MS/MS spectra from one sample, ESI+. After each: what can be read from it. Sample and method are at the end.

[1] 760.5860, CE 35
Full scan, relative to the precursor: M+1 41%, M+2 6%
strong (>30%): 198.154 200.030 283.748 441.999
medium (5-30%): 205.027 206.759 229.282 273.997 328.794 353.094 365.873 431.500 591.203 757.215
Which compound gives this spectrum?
Best ion formula, uncertain: C42H83NO8P+. Much of the strong signal is not assigned to this ion. RT 555 s.

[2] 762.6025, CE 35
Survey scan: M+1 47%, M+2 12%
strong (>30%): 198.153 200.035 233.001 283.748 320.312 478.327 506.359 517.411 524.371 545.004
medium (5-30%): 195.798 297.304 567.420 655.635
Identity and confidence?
The ion is C42H85NO8P+. This scan alone may not settle the call. RT 675 s.

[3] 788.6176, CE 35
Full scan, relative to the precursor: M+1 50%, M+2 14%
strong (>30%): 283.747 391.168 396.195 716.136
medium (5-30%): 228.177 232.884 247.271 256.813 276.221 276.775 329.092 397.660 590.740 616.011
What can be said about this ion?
The ion is C44H87NO8P+. This scan alone may not settle the call. Much of the strong signal is not assigned to this ion. RT 687 s.

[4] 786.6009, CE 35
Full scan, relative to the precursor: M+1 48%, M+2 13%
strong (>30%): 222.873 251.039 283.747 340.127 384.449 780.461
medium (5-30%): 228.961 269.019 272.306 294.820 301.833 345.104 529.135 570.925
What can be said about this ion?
Best ion formula, uncertain: C44H85NO8P+. Much of the strong signal is not assigned to this ion. RT 564 s.

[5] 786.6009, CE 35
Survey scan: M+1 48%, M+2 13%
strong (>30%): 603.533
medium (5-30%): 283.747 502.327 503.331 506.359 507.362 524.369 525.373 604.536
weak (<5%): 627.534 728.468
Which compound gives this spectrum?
Likely the lipid PA 41:3 (C44H81O8P, [M+NH4]+). RT 566 s.
Assigned peaks: 502.327 = C26H49NO6P+ | 506.359 = C26H53NO6P+ | 524.369 = C26H55NO7P+ | 603.533 = C39H71O4+ (C5H14NO4P lost) | 627.534 = C41H71O4+ (C3H14NO4P lost)

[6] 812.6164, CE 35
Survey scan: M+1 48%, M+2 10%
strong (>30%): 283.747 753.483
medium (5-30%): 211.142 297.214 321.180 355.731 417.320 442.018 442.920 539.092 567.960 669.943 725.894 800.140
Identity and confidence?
The ion is C46H87NO8P+. This scan alone may not settle the call. Much of the strong signal is not assigned to this ion. RT 608 s.

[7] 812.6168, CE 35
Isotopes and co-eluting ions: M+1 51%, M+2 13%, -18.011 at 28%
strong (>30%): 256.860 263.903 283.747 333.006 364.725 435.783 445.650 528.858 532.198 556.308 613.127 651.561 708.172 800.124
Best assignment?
The ion is C46H87NO8P+. This scan alone may not settle the call. Much of the strong signal is not assigned to this ion. RT 591 s.

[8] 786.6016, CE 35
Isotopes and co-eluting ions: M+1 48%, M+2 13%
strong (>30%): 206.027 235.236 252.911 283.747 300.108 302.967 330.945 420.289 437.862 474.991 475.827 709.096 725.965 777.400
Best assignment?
The ion is C44H85NO8P+. This scan alone may not settle the call. Much of the strong signal is not assigned to this ion. RT 551 s.

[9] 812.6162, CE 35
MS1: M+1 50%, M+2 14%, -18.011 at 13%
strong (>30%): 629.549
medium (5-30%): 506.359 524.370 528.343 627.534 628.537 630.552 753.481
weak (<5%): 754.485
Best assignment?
[M+H]+ of PC 38:3, C46H86NO8P. This scan alone may not settle the call. RT 600 s.
Assigned peaks: 506.359 = C26H53NO6P+ | 524.370 = C26H55NO7P+ | 528.343 = C28H51NO6P+ | 627.534 = C41H71O4+ (C5H16NO4P lost) | 629.549 = C41H73O4+ (C5H14NO4P lost)

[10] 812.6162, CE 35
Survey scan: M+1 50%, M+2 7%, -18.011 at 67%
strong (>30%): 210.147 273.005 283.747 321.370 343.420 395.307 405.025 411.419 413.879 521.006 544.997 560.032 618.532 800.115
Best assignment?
The ion is C46H87NO8P+. This scan alone may not settle the call. Much of the strong signal is not assigned to this ion. RT 589 s.

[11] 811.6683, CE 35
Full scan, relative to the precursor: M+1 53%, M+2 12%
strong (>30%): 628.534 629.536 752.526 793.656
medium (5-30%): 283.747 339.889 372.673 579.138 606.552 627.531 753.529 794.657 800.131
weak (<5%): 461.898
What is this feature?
Best ion formula, uncertain: C47H92N2O6P+. This scan alone may not settle the call. RT 690 s.

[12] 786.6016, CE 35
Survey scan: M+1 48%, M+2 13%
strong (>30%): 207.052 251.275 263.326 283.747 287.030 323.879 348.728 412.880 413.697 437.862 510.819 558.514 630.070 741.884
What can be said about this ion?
The ion is C44H85NO8P+. This scan alone may not settle the call. Much of the strong signal is not assigned to this ion. RT 553 s.

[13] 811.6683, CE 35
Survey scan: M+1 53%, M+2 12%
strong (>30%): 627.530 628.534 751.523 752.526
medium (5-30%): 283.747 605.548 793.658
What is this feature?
Best ion formula, uncertain: C47H92N2O6P+. This scan alone may not settle the call. Much of the strong signal is not assigned to this ion. RT 689 s.

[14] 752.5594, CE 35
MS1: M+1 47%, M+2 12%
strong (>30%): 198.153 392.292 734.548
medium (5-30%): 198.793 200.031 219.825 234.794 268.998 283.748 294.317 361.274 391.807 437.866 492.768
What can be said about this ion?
Best ion formula, uncertain: C43H79NO7P+. Likely class: Glycerophospholipids. RT 642 s.
Assigned peaks: 200.031 = C4H11NO6P+ | 361.274 = C23H37O3+ | 392.292 = C20H43NO4P+ | 734.548 = C43H77NO6P+ (H2O lost)

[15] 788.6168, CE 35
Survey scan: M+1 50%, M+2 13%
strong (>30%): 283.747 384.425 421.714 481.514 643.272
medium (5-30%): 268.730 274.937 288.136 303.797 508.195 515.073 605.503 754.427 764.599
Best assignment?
The ion is C44H87NO8P+. This scan alone may not settle the call. Much of the strong signal is not assigned to this ion. RT 681 s.

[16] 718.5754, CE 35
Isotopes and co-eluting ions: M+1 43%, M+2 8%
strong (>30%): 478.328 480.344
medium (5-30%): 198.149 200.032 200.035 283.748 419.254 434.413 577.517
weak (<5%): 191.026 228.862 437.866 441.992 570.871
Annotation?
Best ion formula, uncertain: C40H81NO7P+. Likely class: Glycerophospholipids. RT 595 s.
Assigned peaks: 198.149 = C11H20NO2+ | 200.032 = C4H11NO6P+ | 419.254 = C21H40O6P+ | 478.328 = C24H49NO6P+ | 480.344 = C24H51NO6P+ | 577.517 = C37H69O4+ (C3H12NO3P lost)

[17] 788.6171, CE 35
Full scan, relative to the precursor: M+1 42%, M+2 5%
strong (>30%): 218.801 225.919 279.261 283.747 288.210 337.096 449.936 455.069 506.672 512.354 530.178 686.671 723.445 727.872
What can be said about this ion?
The ion is C44H87NO8P+. This scan alone may not settle the call. Much of the strong signal is not assigned to this ion. RT 673 s.

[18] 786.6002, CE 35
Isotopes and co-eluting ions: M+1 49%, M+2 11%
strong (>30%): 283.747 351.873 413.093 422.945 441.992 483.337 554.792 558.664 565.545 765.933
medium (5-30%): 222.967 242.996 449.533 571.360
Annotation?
Best ion formula, uncertain: C44H85NO8P+. Much of the strong signal is not assigned to this ion. RT 572 s.

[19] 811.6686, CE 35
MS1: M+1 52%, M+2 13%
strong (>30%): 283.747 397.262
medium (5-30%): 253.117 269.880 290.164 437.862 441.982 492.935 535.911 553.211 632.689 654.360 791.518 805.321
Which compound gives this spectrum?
Best ion formula, uncertain: C47H92N2O6P+. This scan alone may not settle the call. Much of the strong signal is not assigned to this ion. RT 695 s.

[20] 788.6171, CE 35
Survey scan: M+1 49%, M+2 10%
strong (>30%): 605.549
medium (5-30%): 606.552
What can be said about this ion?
The ion is C44H87NO8P+. Likely class: Glycerophospholipids. This scan alone may not settle the call. RT 678 s.
Assigned peaks: 605.549 = C39H73O4+ (C5H14NO4P lost)

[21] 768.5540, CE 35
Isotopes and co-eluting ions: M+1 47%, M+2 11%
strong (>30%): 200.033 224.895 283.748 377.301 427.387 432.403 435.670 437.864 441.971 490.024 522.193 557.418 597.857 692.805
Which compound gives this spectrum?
Best ion formula, uncertain: C43H79NO8P+. Much of the strong signal is not assigned to this ion. RT 581 s.

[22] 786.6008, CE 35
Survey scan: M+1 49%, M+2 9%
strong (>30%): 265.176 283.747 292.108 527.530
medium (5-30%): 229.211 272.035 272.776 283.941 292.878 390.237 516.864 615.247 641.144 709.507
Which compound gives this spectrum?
The ion is C44H85NO8P+. This scan alone may not settle the call. Much of the strong signal is not assigned to this ion. RT 580 s.

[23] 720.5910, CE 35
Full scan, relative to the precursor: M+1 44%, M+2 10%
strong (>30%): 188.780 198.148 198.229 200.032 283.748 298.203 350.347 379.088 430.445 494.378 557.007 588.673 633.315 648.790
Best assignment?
Best ion formula, uncertain: C40H83NO7P+. This scan alone may not settle the call. Much of the strong signal is not assigned to this ion. RT 615 s.

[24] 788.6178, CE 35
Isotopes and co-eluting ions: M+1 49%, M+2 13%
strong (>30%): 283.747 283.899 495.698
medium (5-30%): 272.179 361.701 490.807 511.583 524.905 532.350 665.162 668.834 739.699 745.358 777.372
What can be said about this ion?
The ion is C44H87NO8P+. This scan alone may not settle the call. Much of the strong signal is not assigned to this ion. RT 692 s.

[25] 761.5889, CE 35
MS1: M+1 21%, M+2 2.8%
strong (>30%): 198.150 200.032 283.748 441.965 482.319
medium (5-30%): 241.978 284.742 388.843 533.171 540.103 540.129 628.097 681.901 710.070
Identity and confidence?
Best ion formula, uncertain: C42H83NO8P+. What was isolated is the M+1 isotope of that ion. RT 549 s.

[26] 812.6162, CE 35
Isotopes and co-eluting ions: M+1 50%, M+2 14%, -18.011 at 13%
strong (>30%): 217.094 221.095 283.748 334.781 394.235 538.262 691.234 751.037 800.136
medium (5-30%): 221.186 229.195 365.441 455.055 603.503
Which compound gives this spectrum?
The ion is C46H87NO8P+. This scan alone may not settle the call. Much of the strong signal is not assigned to this ion. RT 597 s.

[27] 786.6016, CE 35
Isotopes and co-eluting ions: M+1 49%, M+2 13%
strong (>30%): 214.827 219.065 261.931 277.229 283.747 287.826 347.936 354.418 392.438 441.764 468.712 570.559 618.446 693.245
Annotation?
The ion is C44H85NO8P+. This scan alone may not settle the call. Much of the strong signal is not assigned to this ion. RT 558 s.

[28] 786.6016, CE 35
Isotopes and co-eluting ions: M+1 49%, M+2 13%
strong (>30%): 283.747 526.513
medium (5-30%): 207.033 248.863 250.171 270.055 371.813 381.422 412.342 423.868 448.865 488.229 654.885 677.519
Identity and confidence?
Best ion formula, uncertain: C44H85NO8P+. This scan alone may not settle the call. Much of the strong signal is not assigned to this ion. RT 560 s.

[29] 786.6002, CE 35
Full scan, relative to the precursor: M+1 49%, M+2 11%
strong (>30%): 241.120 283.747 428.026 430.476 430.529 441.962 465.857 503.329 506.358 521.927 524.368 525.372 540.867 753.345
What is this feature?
Best ion formula, uncertain: C44H85NO8P+. Much of the strong signal is not assigned to this ion. RT 574 s.

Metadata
Instrument: Thermo LTQ XL
Study design: Lipidomic profiling of lung tissue from non-small cell lung cancer patients (adenocarcinoma and squamous cell carcinoma) to find discriminant lipids. Tumor tissue was compared with paired adjacent and distant normal tissue, with discovery and validation sets.
Method: reversed phase C18 UPLC, LTQ XL
Run type: pooled QC
Run details: chromatography: Reversed phase; ACQUITY UPLC BEH C18 (50 x 2.1mm,1.7um); material: Lung
Data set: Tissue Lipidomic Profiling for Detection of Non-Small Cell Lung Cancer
